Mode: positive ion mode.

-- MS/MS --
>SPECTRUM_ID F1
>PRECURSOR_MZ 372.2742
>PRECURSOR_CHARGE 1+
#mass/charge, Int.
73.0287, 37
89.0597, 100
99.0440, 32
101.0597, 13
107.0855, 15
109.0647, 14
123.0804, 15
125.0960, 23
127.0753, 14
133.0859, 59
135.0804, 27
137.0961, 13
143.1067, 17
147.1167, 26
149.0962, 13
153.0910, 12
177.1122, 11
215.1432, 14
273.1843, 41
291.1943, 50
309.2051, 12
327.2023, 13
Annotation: Tentative composition C20H38NO5+. Estimated probability 0.59. tR 163 s.

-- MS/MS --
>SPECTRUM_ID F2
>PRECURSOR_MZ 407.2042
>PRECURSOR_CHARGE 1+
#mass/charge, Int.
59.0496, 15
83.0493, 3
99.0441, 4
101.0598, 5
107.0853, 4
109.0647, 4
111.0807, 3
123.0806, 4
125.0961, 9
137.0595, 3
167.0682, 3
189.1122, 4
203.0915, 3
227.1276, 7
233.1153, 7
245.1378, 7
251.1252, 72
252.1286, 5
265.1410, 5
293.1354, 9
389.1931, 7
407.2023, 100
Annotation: Mass differences fit H2O to 389.1931. C20H32NaO7+; most likely C20H32O7 as [M+Na]+. No structure assigned. A better scan would help confirm this. Estimated probability 0.73. tR 163 s.

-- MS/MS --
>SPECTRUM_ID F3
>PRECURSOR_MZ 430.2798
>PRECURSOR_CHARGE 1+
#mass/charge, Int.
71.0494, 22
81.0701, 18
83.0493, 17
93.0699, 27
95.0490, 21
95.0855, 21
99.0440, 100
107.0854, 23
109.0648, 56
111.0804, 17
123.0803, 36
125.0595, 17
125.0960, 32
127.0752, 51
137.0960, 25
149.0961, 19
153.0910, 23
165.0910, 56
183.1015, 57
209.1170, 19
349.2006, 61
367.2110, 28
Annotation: Tentative composition C22H40NO7+. This ion alone may not settle the call. Estimated probability 0.89. tR 163 s.

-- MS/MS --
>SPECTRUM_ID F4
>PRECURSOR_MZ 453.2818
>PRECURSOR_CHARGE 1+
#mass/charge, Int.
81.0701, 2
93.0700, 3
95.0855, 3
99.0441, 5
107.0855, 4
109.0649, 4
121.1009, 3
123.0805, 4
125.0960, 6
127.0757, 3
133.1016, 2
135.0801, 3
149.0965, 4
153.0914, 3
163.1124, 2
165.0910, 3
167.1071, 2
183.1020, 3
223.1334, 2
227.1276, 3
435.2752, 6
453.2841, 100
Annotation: Fragments with one fitting formula: 149.0965 C10H13O+, 125.0960 C8H13O+, 123.0805 C8H11O+, 121.1009 C9H13+, 109.0649 C7H9O+, 107.0855 C8H11+, 99.0441 C5H7O2+, 95.0855 C7H11+. No formula scored well. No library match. tR 163 s.

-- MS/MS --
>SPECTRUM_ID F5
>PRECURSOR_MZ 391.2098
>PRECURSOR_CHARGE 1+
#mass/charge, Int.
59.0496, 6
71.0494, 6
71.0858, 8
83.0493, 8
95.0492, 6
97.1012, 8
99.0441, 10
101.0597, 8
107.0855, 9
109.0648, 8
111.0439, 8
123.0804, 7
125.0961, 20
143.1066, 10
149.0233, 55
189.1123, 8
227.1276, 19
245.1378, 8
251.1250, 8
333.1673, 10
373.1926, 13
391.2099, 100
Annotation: Tentative composition C20H32NaO6+. A better scan would help confirm this. Estimated probability 0.55. tR 164 s.

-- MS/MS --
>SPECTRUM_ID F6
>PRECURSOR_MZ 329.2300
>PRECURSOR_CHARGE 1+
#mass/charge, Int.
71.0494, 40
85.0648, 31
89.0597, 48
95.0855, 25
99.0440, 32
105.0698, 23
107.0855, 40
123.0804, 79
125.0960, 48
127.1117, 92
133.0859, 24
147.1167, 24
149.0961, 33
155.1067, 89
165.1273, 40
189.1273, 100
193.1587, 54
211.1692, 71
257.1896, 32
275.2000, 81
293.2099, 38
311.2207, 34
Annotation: Mass differences fit H2O to 311.2207, 2 H2O to 293.2099. C18H33O5+; most likely C18H32O5 as [M+H]+. No structure assigned. Estimated probability 0.83. tR 165 s.

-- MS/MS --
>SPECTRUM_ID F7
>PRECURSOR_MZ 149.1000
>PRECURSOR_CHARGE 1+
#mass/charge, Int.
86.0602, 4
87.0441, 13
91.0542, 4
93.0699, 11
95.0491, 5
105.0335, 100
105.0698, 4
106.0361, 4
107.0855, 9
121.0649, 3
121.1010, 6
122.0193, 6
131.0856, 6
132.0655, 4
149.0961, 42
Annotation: No formula scored well. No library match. tR 167 s.

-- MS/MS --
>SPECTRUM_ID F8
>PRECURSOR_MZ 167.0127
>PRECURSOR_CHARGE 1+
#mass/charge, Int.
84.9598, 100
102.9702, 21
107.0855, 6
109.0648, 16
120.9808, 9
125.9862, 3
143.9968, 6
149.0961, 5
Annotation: Probably not a sample metabolite as such: calcium adduct ion, CaC5H7N2O2+. Estimated probability 0.54. tR 168 s.

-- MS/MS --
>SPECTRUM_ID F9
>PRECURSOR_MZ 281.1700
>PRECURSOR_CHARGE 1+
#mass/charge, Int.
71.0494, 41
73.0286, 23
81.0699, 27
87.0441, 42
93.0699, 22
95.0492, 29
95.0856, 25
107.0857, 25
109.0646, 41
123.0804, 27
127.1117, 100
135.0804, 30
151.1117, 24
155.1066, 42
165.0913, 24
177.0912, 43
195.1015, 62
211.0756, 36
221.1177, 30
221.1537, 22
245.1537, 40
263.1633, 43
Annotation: Fragments with one fitting formula: 135.0804 C9H11O+, 127.1117 C8H15O+, 123.0804 C8H11O+, 95.0856 C7H11+, 95.0492 C6H7O+, 87.0441 C4H7O2+, 81.0699 C6H9+, 71.0494 C4H7O+. No formula scored well. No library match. tR 168 s.

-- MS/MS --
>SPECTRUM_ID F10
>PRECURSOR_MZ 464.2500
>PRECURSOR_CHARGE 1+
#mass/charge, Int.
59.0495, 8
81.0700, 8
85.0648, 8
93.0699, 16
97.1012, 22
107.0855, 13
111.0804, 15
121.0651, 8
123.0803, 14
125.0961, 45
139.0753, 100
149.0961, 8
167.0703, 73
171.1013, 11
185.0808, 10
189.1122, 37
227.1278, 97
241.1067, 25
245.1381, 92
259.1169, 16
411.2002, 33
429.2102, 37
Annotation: Tentative composition C21H38NO10+. tR 168 s.

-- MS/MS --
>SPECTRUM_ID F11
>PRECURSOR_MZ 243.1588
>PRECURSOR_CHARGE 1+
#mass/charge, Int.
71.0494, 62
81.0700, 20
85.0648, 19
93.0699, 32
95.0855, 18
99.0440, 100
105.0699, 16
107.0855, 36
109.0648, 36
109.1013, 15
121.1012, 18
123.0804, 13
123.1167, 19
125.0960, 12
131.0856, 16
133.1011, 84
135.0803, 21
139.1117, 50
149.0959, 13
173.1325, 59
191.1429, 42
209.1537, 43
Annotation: C13H23O4+; most likely C13H22O4 as [M+H]+. No structure assigned. Estimated probability 0.90. tR 169 s.

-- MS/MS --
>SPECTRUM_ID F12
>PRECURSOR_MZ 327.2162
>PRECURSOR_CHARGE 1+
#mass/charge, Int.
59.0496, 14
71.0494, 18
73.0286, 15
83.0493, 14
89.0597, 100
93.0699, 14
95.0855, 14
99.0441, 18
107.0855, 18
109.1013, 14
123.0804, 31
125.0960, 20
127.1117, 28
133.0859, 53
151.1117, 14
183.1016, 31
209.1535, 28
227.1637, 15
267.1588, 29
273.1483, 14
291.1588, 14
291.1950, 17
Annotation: Mass differences fit 2 H2O to 291.1950. Tentative composition C18H31O5+. Estimated probability 0.80. tR 169 s.
Possible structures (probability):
- Antibiotic A 121, C=CC(C)(C)C1(C)OC=CC1(C)CC(=O)C(O)C(OC)C(C)O as [M+H]+ 0.14
- delta14-10-PhytoF, CCC(O)C=CC1OC(C(O)CCCCCCCC(=O)O)CC1O as [M+H-H2O]+ 0.07
- other 0.79

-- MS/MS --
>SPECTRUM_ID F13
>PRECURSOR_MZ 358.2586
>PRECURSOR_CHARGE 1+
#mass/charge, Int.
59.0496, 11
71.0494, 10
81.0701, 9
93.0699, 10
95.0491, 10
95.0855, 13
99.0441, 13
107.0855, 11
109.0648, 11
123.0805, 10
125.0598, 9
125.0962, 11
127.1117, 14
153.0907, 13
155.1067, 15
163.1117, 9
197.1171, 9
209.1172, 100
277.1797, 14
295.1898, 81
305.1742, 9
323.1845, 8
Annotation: Tentative composition C19H36NO5+. Estimated probability 0.64. tR 169 s.

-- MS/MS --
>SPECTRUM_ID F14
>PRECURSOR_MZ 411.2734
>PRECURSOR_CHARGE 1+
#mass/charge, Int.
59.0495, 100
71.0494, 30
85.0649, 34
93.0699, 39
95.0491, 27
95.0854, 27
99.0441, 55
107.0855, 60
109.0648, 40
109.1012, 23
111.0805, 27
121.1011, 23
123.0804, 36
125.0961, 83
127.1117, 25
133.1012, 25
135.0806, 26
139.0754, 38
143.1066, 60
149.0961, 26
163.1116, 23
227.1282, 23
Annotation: C23H39O6+; most likely C23H38O6 as [M+H]+. No structure assigned. Estimated probability 0.89. tR 170 s.

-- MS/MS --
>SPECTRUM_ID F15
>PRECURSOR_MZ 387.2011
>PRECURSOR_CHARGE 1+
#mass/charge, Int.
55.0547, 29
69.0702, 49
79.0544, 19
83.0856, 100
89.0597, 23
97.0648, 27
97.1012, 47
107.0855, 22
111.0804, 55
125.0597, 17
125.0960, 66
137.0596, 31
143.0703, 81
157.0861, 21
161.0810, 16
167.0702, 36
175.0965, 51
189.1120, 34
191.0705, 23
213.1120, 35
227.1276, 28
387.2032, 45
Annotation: Assigned ions: 143.0703 C7H11O3+, 83.0856 C6H11+. C19H31O8+; most likely C19H30O8 as [M+H]+. No structure assigned. Estimated probability 0.78. tR 171 s.

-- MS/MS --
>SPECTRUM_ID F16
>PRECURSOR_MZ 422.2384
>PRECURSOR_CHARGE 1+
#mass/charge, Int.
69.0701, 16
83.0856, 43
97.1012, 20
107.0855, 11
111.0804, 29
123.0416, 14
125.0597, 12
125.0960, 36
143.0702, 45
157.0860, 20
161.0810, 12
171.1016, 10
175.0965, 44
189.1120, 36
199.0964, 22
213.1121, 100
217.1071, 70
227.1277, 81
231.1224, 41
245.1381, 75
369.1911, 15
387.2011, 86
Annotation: Mass differences fit H2O + NH3 to 387.2011. Tentative composition C19H36NO9+. tR 171 s.

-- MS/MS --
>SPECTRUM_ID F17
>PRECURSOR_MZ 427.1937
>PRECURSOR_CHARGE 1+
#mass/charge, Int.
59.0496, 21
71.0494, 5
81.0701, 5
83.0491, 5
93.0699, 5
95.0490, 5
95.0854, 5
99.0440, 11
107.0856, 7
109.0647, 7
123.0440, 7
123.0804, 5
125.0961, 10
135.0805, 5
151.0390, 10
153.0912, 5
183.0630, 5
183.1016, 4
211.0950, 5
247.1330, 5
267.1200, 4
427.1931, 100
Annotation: Tentative composition C19H32NaO9+. A better scan would help confirm this. Estimated probability 0.69. tR 171 s.

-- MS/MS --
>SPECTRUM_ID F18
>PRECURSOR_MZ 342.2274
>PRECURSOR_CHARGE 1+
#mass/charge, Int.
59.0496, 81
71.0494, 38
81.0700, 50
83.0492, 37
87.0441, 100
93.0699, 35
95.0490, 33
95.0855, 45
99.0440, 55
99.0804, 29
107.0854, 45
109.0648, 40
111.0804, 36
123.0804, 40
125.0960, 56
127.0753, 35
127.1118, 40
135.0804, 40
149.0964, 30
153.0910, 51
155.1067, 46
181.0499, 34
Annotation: Tentative composition C18H32NO5+. The call may need more than this one scan. Estimated probability 0.57. tR 173 s.

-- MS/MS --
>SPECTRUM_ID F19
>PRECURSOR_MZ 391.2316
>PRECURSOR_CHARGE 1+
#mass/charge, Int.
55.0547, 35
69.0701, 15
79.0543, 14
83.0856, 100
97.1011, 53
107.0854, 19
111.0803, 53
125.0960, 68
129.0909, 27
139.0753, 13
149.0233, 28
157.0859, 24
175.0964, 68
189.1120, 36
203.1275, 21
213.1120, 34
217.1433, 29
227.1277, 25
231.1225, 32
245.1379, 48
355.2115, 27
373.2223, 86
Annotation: Mass differences fit H2O to 373.2223, 2 H2O to 355.2115. Tentative composition C19H35O8+. tR 174 s.

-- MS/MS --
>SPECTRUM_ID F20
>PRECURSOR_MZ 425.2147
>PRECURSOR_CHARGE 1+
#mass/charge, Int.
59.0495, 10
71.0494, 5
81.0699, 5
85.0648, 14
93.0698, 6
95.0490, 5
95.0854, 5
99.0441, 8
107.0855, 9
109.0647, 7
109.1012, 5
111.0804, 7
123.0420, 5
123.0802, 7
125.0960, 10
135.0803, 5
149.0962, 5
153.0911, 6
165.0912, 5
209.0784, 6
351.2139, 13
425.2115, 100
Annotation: Mass differences fit C2H2O3 to 351.2139. Fragments with one fitting formula: 125.0960 C8H13O+, 111.0804 C7H11O+, 109.0647 C7H9O+, 107.0855 C8H11+, 99.0441 C5H7O2+, 93.0698 C7H9+, 85.0648 C5H9O+, 59.0495 C3H7O+. Tentative formulas, best first: C20H34NaO8+ (100% of fragment height). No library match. tR 174 s.

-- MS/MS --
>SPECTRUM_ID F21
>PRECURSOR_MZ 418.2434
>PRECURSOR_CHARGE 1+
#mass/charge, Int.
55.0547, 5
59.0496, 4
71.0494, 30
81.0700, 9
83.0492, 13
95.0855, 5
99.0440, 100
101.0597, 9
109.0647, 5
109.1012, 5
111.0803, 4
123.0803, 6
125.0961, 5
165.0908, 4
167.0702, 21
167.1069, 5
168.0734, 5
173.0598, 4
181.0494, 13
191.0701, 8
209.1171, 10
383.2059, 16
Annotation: Mass differences fit H2O + NH3 to 383.2059. Peaks explained: 99.0440 C5H7O2+, 71.0494 C4H7O+. C20H36NO8+; most likely C20H32O8 as [M+NH4]+. No structure assigned. Estimated probability 0.83. tR 174 s.

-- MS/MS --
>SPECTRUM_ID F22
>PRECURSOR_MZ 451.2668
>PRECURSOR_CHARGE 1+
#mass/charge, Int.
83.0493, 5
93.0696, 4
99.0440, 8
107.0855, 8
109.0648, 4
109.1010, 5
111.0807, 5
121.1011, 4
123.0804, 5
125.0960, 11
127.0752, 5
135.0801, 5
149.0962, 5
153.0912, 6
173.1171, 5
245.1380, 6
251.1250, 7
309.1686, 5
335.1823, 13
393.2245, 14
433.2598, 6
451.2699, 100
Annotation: Fragments with one fitting formula: 149.0962 C10H13O+, 125.0960 C8H13O+, 123.0804 C8H11O+, 111.0807 C7H11O+, 109.1010 C8H13+, 107.0855 C8H11+, 99.0440 C5H7O2+, 83.0493 C5H7O+. Tentative formulas, best first: C23H40NaO7+ (95% of fragment height). The first would be C23H40O7 as [M+Na]+. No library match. tR 175 s.

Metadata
Source given for the study: environmental samples
MS platform: Q Exactive
Preparation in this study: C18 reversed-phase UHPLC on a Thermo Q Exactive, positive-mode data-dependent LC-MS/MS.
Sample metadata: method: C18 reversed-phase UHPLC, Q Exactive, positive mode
Dataset: EMP 500 Metabolomics
Accession: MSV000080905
